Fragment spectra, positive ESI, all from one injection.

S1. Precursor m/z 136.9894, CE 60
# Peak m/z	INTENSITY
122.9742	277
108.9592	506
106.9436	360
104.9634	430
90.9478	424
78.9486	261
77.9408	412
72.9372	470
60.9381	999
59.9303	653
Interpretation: Reads as inorganic or metal-containing ion. Retention 13.1 min.

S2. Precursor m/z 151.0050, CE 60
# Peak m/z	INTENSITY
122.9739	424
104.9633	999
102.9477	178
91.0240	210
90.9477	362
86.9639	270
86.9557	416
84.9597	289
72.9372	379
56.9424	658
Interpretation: Reads as inorganic or metal-containing ion. The spectrum may be mixed. Retention 13.1 min.

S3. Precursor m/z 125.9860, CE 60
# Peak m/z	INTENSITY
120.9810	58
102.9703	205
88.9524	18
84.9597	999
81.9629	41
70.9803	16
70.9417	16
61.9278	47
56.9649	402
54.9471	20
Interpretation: Probably not a sample metabolite as such: calcium adduct ion, CaC3H4NO2+. Retention 13.2 min.

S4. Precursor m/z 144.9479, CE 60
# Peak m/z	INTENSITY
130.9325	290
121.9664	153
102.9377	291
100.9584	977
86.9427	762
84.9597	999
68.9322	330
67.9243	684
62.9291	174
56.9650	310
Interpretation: Reads as inorganic or metal-containing ion. Retention 13.2 min.

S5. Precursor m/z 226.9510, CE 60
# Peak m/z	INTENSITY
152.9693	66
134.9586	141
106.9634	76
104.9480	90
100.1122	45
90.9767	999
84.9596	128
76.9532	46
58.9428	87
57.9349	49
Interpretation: Reads as inorganic or metal-containing ion. Retention 13.0 min.

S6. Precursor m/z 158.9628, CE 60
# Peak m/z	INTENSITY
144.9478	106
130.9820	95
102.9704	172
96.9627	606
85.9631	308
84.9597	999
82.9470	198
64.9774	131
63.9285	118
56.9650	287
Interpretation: Reads as inorganic or metal-containing ion. Retention 13.1 min.

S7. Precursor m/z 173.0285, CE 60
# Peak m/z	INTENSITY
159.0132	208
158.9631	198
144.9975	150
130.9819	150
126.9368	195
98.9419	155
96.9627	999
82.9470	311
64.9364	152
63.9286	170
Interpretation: Reads as inorganic or metal-containing ion. The spectrum may be mixed. Retention 13.2 min.

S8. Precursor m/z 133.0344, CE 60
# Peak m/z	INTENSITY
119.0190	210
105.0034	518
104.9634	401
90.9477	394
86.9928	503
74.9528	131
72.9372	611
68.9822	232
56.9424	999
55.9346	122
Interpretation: Probably not a sample metabolite as such: magnesium adduct ion, MgC3H9O4+. The spectrum may be mixed. Retention 13.2 min.

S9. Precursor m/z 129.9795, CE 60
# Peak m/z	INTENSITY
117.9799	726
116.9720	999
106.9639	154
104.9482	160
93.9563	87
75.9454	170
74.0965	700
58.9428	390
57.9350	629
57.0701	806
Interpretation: Reads as inorganic or metal-containing ion. A better scan would help confirm this. The spectrum may be mixed. Retention 13.0 min.

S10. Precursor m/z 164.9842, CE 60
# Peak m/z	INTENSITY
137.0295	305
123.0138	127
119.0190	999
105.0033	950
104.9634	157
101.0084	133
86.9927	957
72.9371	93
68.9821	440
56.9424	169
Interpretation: Reads as inorganic or metal-containing ion. The spectrum may be mixed. Retention 13.0 min.

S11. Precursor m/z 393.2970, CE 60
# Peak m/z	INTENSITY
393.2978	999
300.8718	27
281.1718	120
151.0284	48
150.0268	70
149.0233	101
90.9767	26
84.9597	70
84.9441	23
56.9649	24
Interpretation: Tentatively Di(2-ethylhexyl) adipate, CCCCC(CC)COC(=O)CCCCC(=O)OCC(CC)CCCC (C22H42O4, [M+Na]+). Retention 13.1 min.

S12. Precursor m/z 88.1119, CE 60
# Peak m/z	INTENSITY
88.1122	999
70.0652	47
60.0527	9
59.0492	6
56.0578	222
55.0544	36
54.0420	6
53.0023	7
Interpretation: Tentative composition C5H14N+. Retention 13.0 min.

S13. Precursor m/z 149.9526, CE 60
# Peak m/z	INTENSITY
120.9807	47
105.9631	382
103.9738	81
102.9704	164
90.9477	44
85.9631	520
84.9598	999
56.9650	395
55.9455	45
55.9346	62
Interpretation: Reads as inorganic or metal-containing ion. Retention 13.2 min.

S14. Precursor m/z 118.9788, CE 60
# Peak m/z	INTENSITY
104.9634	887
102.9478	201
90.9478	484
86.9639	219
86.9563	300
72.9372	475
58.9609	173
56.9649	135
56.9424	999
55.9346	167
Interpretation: Reads as inorganic or metal-containing ion. Retention 13.1 min.

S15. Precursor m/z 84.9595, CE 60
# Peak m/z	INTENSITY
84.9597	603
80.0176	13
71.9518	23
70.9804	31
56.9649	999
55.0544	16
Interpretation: Reads as inorganic or metal-containing ion. Retention 13.1 min.

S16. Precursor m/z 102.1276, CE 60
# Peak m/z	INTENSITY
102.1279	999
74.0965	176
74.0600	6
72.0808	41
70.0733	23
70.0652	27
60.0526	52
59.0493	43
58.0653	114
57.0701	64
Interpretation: Tentatively Triethylamine, CCN(CC)CC (C6H15N, [M+H]+). Retention 13.0 min.
Peaks: 57.0701: C4H9+ (loss of C2H7N); 58.0653: C3H8N+ (loss of C3H8); 72.0808: C4H10N+ (loss of C2H6); 74.0965: C4H12N+ (loss of C2H4); 102.1279: precursor
Structure candidates for C6H15N [M+H]+, most likely first: 0.62 Triethylamine, CCN(CC)CC; 0.38 none of these

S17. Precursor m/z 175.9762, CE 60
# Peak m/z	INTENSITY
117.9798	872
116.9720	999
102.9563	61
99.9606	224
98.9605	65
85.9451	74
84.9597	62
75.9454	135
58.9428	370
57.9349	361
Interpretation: Reads as inorganic or metal-containing ion. The spectrum may be mixed. Retention 13.0 min.

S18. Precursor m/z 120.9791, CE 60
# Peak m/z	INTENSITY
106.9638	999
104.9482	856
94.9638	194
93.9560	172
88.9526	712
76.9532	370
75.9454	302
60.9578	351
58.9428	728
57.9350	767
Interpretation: Reads as inorganic or metal-containing ion. Retention 13.0 min.

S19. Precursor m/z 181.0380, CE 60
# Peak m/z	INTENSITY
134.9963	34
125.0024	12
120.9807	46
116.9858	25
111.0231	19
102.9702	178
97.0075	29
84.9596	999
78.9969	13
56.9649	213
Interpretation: Reads as inorganic or metal-containing ion. Retention 13.2 min.

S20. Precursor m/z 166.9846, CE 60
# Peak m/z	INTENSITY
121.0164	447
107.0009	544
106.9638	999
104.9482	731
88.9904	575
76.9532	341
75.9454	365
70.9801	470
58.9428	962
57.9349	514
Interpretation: Reads as inorganic or metal-containing ion. Retention 13.0 min.

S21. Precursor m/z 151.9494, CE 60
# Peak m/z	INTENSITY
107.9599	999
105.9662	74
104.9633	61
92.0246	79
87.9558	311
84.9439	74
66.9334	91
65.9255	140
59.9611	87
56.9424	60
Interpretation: Reads as inorganic or metal-containing ion. Retention 13.1 min.

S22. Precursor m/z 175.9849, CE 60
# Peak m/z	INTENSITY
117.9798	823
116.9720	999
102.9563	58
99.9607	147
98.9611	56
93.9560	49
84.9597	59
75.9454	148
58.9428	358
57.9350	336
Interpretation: Reads as inorganic or metal-containing ion. Retention 13.0 min.

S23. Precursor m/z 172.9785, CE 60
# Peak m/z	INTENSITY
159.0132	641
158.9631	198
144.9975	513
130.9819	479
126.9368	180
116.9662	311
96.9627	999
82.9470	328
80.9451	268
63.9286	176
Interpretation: Reads as inorganic or metal-containing ion. Retention 13.0 min.

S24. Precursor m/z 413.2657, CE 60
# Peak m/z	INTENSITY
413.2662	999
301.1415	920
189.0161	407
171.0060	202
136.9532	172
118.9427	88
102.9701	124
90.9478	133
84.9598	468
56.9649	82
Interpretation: [M+Na]+ of C24H38O4; a weak lead is Diisooctyl phthalate, CC(C)CCCCCOC(=O)c1ccccc1C(=O)OCCCCCC(C)C or something close to it. Retention 13.1 min.
Peaks: 189.0161: C8H6NaO4+; 301.1415: C16H22NaO4+ (loss of C8H16); 413.2662: precursor
Structure candidates for C24H38O4 [M+Na]+, most likely first: 0.30 Dioctyl Phthalate, CCCCCCCCOC(=O)c1ccccc1C(=O)OCCCCCCCC; 0.11 Diisooctyl phthalate, CC(C)CCCCCOC(=O)c1ccccc1C(=O)OCCCCCC(C)C; 0.59 none of these

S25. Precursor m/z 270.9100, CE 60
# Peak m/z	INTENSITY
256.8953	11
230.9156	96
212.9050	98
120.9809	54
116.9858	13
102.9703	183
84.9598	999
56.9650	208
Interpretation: Reads as inorganic or metal-containing ion. Retention 13.2 min.

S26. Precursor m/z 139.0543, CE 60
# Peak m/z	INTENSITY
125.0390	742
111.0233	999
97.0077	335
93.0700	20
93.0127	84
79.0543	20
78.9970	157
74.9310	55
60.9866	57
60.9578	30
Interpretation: Losses from the precursor: C2H4 to 111.0233, C3H6 to 97.0077. Retention 13.2 min.

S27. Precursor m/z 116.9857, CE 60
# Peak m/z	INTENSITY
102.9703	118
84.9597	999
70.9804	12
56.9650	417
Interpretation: Reads as inorganic or metal-containing ion. Retention 13.2 min.

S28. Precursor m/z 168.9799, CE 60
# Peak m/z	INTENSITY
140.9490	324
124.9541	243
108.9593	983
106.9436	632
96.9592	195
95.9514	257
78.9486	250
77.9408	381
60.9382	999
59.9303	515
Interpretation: Reads as inorganic or metal-containing ion. Retention 13.2 min.

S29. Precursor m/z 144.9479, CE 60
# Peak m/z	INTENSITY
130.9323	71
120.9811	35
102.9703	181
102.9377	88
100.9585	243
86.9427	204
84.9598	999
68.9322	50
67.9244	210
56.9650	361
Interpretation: Reads as inorganic or metal-containing ion. Retention 13.0 min.

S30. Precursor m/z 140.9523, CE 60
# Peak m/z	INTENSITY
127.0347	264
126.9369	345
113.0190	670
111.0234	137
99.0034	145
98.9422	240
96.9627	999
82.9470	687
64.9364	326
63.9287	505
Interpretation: Reads as inorganic or metal-containing ion. A better scan would help confirm this. Retention 13.2 min.

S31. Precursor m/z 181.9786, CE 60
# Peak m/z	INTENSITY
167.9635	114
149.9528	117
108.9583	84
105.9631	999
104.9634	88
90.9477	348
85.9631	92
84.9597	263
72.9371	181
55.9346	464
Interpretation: Reads as inorganic or metal-containing ion. Retention 13.2 min.

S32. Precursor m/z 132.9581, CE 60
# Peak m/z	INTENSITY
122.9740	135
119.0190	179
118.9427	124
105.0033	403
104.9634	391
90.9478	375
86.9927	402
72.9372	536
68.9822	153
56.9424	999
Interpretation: Reads as inorganic or metal-containing ion. Retention 13.2 min.

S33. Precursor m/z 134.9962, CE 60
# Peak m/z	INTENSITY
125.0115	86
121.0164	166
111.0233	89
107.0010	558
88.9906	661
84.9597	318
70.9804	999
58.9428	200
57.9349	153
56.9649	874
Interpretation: Probably not a sample metabolite as such: calcium adduct ion, CaC2H7O4+. The spectrum may be mixed. Retention 13.2 min.

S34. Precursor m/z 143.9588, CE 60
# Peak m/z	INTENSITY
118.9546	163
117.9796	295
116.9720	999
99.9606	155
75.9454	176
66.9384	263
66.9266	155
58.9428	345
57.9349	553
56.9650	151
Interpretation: Reads as inorganic or metal-containing ion. The spectrum may be mixed. Retention 13.2 min.

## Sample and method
Mass spectrometer: Thermo Q Exactive Orbitrap
Run type: standard
Material: cytokinin standard mix
Method: positive mode, data-dependent top5 MS2
Run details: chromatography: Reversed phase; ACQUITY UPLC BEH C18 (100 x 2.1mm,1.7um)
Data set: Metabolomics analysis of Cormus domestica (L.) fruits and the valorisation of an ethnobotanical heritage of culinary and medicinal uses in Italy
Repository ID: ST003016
